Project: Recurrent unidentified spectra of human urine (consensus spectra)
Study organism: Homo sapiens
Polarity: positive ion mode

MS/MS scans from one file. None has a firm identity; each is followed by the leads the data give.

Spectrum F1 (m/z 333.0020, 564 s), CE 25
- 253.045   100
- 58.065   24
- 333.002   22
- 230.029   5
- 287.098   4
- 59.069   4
Precursor loses SO3 to 253.045. Fragments with one fitting formula: 58.065 C3H8N+. No confident formula. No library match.

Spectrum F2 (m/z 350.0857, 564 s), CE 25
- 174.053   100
[M+Na]+ of C14H17NO8; a weak lead is Acetaminophen glucuronide, CC(=O)Nc1ccc(OC2OC(C(=O)O)C(O)C(O)C2O)cc1 or something close to it.
Peak assignments: 174.053 C8H9NNaO2+
Structure candidates for C14H17NO8 [M+Na]+, most likely first: Acetaminophen glucuronide, CC(=O)Nc1ccc(OC2OC(C(=O)O)C(O)C(O)C2O)cc1 (0.20); something else (0.80)

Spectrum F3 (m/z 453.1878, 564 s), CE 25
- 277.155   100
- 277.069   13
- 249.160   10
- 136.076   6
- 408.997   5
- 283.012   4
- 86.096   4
Precursor loses C6H8O6 to 277.155. Fragments with one fitting formula: 136.076 C8H10NO+. No confident formula. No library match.

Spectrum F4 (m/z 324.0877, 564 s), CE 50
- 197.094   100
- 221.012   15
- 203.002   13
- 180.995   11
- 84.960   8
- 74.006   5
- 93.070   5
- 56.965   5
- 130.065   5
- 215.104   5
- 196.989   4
C13H19NNaO5S+; most likely C13H19NO5S as [M+Na]+. No structure assigned. This ion alone may not settle the call.
Peak assignments: 221.012 C8H8NNaO3S+•; 215.104 C12H16NaO2+; 203.002 C7H7O5S+; 197.094 C12H14NaO+; 196.989 C6H6NaO4S+; 130.065 C9H8N+; 93.070 C7H9+; 74.006 C2H4NS+

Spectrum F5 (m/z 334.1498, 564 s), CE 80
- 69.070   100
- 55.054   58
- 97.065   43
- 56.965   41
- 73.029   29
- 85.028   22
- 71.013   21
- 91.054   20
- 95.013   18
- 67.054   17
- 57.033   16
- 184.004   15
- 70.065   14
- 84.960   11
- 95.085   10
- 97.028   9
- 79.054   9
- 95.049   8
Best ion formula, uncertain: C14H24NO8+.
Peak assignments: 97.065 C6H9O+; 97.028 C5H5O2+; 95.085 C7H11+; 95.049 C6H7O+; 95.013 C5H3O2+; 91.054 C7H7+; 85.028 C4H5O2+; 79.054 C6H7+; 73.029 C3H5O2+; 71.013 C3H3O2+; 69.070 C5H9+; 67.054 C5H7+; 57.033 C3H5O+; 55.054 C4H7+

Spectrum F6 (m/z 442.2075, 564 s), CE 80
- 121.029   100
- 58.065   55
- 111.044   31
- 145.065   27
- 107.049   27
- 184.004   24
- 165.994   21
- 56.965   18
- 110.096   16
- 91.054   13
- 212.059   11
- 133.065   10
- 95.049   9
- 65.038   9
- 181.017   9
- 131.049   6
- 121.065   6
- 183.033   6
Fragments with one fitting formula: 133.065 C9H9O+, 131.049 C9H7O+, 121.065 C8H9O+, 111.044 C6H7O2+, 110.096 C7H12N+, 107.049 C7H7O+, 95.049 C6H7O+, 91.054 C7H7+, 65.038 C5H5+, 58.065 C3H8N+. No confident formula. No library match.

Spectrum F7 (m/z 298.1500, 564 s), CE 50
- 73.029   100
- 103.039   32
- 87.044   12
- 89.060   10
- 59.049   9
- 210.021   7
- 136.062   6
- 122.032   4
Best ion formula, uncertain: C11H24NO8+. The call may need more than this one scan.
Peak assignments: 103.039 C4H7O3+; 89.060 C4H9O2+; 87.044 C4H7O2+; 73.029 C3H5O2+; 59.049 C3H7O+
Structure candidates for C11H20O8 [M+NH4]+, most likely first: O=COCCOCCOCCOCCOCC(=O)O (in silico) (0.14); something else (0.86)

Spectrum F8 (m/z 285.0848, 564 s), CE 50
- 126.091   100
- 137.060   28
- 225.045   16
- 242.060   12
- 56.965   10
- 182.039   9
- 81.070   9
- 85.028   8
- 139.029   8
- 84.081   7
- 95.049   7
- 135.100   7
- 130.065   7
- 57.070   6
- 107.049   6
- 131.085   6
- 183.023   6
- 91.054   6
Best ion formula, uncertain: C13H14N2NaO4+. A better scan would help confirm this.
Peak assignments: 137.060 C8H9O2+; 131.085 C10H11+; 130.065 C9H8N+; 126.091 C7H12NO+; 107.049 C7H7O+; 95.049 C6H7O+; 91.054 C7H7+; 85.028 C4H5O2+; 84.081 C5H10N+; 81.070 C6H9+; 57.070 C4H9+

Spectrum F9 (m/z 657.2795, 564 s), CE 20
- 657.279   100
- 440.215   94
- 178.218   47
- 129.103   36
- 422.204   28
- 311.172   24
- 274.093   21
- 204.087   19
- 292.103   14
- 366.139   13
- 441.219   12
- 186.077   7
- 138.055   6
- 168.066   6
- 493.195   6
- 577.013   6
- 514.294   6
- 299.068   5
Fragments with one fitting formula: 168.066 C8H10NO3+, 138.055 C7H8NO2+, 129.103 C6H13N2O+. No confident formula. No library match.

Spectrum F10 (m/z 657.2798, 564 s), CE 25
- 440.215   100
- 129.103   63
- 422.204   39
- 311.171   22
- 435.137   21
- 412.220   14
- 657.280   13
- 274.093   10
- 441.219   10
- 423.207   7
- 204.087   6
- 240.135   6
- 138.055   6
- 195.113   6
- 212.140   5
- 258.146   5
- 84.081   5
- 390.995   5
Fragments with one fitting formula: 138.055 C7H8NO2+, 129.103 C6H13N2O+. No confident formula. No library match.

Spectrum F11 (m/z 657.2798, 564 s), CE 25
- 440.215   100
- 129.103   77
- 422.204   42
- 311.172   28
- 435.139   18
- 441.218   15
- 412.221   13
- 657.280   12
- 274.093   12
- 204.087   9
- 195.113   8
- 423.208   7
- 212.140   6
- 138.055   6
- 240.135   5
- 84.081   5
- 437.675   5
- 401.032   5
Fragments with one fitting formula: 138.055 C7H8NO2+, 129.103 C6H13N2O+, 84.081 C5H10N+. No confident formula. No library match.

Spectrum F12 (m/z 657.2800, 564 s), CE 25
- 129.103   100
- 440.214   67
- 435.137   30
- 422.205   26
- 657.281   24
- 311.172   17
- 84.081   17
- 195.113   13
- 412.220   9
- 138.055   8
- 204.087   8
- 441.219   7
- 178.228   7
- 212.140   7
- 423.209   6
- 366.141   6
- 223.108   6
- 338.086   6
Fragments with one fitting formula: 138.055 C7H8NO2+, 129.103 C6H13N2O+, 84.081 C5H10N+. No confident formula. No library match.

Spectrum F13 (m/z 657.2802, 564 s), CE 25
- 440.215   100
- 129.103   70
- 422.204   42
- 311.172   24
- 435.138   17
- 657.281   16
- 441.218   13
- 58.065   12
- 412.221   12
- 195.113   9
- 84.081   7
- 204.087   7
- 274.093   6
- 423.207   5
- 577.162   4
Fragments with one fitting formula: 129.103 C6H13N2O+, 84.081 C5H10N+, 58.065 C3H8N+. No confident formula. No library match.

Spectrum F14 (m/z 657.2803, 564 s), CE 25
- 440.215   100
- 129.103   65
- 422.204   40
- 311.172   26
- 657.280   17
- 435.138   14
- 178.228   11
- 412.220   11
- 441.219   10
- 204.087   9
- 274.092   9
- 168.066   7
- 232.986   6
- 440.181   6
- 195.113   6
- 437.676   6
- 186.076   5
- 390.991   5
Fragments with one fitting formula: 168.066 C8H10NO3+, 129.103 C6H13N2O+. No confident formula. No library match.

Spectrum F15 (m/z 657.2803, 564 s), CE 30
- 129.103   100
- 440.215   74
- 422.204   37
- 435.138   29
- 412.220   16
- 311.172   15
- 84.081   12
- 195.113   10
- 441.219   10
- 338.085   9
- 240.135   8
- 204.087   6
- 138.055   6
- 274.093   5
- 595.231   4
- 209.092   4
Fragments with one fitting formula: 138.055 C7H8NO2+, 129.103 C6H13N2O+, 84.081 C5H10N+. No confident formula. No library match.

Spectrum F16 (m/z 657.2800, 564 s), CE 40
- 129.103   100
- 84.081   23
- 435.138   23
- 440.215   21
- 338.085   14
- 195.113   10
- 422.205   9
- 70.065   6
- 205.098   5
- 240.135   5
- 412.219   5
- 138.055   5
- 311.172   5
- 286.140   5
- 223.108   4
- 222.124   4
Fragments with one fitting formula: 138.055 C7H8NO2+, 129.103 C6H13N2O+, 84.081 C5H10N+, 70.065 C4H8N+. No confident formula. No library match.

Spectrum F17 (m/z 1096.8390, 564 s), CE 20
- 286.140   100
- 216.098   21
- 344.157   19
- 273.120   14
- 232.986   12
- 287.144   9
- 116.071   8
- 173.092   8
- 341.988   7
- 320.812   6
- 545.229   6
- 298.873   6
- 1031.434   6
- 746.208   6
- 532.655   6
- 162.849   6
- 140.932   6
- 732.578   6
Fragments with one fitting formula: 173.092 C7H13N2O3+, 116.071 C5H10NO2+. No confident formula. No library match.

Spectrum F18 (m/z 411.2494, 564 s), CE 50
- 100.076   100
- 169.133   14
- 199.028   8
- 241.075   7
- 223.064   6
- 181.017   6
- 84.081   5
Fragments with one fitting formula: 169.133 C9H17N2O+, 100.076 C5H10NO+. Formula candidates: C21H35N2O6+ 0.15. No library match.

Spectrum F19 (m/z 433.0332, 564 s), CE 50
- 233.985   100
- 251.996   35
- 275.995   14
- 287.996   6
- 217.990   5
No confident formula. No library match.

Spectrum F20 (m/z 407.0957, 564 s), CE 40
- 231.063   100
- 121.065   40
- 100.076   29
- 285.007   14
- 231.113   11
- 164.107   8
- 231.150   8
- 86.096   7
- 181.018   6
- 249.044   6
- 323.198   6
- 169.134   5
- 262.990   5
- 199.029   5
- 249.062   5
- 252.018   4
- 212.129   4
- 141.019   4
C17H20NaO10+; most likely C17H20O10 as [M+Na]+. No structure assigned. A better scan would help confirm this.
Peak assignments: 231.063 C11H12NaO4+; 141.019 C6H5O4+; 121.065 C8H9O+
Structure candidates for C17H20O10 [M+Na]+, most likely first: O=C1CCC(Cc2ccc(OC3OC(C(=O)O)C(O)C(O)C3O)c(O)c2)O1 (0.04); O=C1CCC(Cc2cc(O)cc(OC3OC(C(=O)O)C(O)C(O)C3O)c2)O1 (0.03); COc1cc(C=CC(C)=O)c(O)cc1OC1OC(C(=O)O)C(O)C(O)C1O (0.03); something else (0.90)

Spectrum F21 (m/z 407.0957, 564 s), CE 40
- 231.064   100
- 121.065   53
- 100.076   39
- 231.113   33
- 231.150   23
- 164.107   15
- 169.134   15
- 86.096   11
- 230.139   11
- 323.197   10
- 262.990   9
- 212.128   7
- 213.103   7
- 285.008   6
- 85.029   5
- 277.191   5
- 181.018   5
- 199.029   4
Precursor loses C6H8O6 to 231.064. Fragments with one fitting formula: 169.134 C9H17N2O+, 164.107 C10H14NO+, 121.065 C8H9O+, 100.076 C5H10NO+, 86.096 C5H12N+, 85.029 C4H5O2+. Formula candidates: C16H19N6O3S2+ 0.16. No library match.

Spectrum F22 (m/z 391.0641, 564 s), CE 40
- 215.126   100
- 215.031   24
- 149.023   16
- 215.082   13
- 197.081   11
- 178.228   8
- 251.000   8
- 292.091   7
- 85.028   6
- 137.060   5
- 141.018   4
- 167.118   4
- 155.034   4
Ion formula C16H16NaO10+; adduct and structure open. A better scan would help confirm this. Much of the strong signal is not assigned to this ion.

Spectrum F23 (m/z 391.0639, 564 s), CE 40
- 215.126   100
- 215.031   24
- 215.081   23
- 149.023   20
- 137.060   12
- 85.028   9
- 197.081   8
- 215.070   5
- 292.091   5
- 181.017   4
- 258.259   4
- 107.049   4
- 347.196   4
Ion formula C16H16NaO10+; adduct and structure open. A better scan would help confirm this. Much of the strong signal is not assigned to this ion.

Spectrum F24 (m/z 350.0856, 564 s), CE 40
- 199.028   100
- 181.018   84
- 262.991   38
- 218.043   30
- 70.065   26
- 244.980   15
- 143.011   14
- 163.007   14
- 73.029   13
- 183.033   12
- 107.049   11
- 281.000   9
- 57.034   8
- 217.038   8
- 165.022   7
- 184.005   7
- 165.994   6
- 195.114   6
Precursor loses C5H8O4 to 218.043. Fragments with one fitting formula: 107.049 C7H7O+, 73.029 C3H5O2+, 70.065 C4H8N+, 57.034 C3H5O+. No confident formula. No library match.

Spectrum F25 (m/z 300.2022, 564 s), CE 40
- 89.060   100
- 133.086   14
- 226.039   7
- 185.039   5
[M+NH4]+ of C12H26O7, probably Hexaethylene glycol, OCCOCCOCCOCCOCCOCCO. Likely class: Organooxygen compounds.
Peak assignments: 133.086 C6H13O3+; 89.060 C4H9O2+
Structure candidates for C12H26O7 [M+NH4]+, most likely first: Hexaethylene glycol, OCCOCCOCCOCCOCCOCCO (0.85); something else (0.15)
